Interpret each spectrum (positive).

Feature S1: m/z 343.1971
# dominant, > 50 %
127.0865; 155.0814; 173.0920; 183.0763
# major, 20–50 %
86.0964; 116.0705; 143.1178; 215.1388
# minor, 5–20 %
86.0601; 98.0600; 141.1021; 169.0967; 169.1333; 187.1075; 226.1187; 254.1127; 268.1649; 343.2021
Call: Formula candidates: C15H27N4O5+ 0.80. If right, neutral C15H26N4O5, [M+H]+. Under C15H27N4O5+: main product ions: 268.1649 C13H22N3O3+, 254.1127 C11H16N3O4+, 226.1187 C10H16N3O3+, 215.1388 C10H19N2O3+, 187.1075 C8H15N2O3+, 183.0763 C8H11N2O3+, 173.0920 C7H13N2O3+, 169.1333 C9H17N2O+, 169.0967 C8H13N2O2+, 155.0814 C7H11N2O2+, 143.1178 C7H15N2O+, 141.1021 C7H13N2O+, 127.0865 C6H11N2O+, 116.0705 C5H10NO2+, 98.0600 C5H8NO+, 86.0964 C5H12N+, 86.0601 C4H8NO+. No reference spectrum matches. Eluted at 0.6 min.

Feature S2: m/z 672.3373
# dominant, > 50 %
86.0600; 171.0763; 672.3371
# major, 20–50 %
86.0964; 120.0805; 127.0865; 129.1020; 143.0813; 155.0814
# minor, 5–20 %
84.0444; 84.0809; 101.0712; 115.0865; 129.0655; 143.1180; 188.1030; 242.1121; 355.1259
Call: Ion formula probably C37H46N5O7+. Eluted at 1.9 min.
Peak assignments: 84.0444: C4H6NO+ | 84.0809: C5H10N+ | 86.0600: C4H8NO+ | 86.0964: C5H12N+ | 101.0712: C4H9N2O+ | 115.0865: C5H11N2O+ | 120.0805: C8H10N+ | 127.0865: C6H11N2O+ | 129.0655: C5H9N2O2+ | 129.1020: C6H13N2O+ | 143.0813: C6H11N2O2+ | 143.1180: C7H15N2O+ | 155.0814: C7H11N2O2+ | 171.0763: C7H11N2O3+ | 188.1030: C7H14N3O3+ | 242.1121: C10H16N3O4+ | 355.1259: C14H19N4O7+ | 672.3371: precursor

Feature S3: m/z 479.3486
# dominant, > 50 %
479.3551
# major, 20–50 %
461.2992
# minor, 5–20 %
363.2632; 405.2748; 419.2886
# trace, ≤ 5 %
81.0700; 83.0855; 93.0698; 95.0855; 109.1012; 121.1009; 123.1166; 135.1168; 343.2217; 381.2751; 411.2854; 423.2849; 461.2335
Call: Small ions: 135.1168 C10H15+, 121.1009 C9H13+, 109.1012 C8H13+, 95.0855 C7H11+, 81.0700 C6H9+. No formula scored well. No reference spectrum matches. Eluted at 6.7 min.

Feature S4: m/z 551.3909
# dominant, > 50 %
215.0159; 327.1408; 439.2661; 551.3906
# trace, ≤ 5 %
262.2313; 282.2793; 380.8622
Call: Ion C30H56NaO7+, likely [M+Na]+ of C30H56O7; structure open. Eluted at 7.8 min.
Peak assignments: 215.0159: C6H8NaO7+ | 327.1408: C14H24NaO7+ | 439.2661: C22H40NaO7+ | 551.3906: precursor
Candidates for C30H56O7 [M+Na]+, with the chance of each: 0.10 tris(2-ethylhexyl) 2-hydroxypropane-1,2,3-tricarboxylate, CCCCC(CC)COC(=O)CC(O)(CC(=O)OCC(CC)CCCC)C(=O)OCC(CC)CCCC | 0.07 trioctan-3-yl 2-hydroxypropane-1,2,3-tricarboxylate, CCCCCC(CC)OC(=O)CC(O)(CC(=O)OC(CC)CCCCC)C(=O)OC(CC)CCCCC | 0.06 CC(C)(C)CC(C)(C)OC(=O)CC(O)(CC(=O)OC(C)(C)CC(C)(C)C)C(=O)OC(C)(C)CC(C)(C)C | 0.05 trioctan-4-yl 2-hydroxypropane-1,2,3-tricarboxylate, CCCCC(CCC)OC(=O)CC(O)(CC(=O)OC(CCC)CCCC)C(=O)OC(CCC)CCCC | 0.04 trioctan-2-yl 2-hydroxypropane-1,2,3-tricarboxylate, CCCCCCC(C)OC(=O)CC(O)(CC(=O)OC(C)CCCCCC)C(=O)OC(C)CCCCCC | 0.68 other

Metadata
Organism or sample type: Homo sapiens
Acquired on: Q Exactive
Preparation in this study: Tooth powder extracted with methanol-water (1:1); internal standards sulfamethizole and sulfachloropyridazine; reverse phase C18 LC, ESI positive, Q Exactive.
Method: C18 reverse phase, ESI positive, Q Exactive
Clinical group: no disease reported
Extract: methanol-water (1:1)
Material: tooth powder
Project: phase2 1000 teeth
Tags: Teeth, Stains
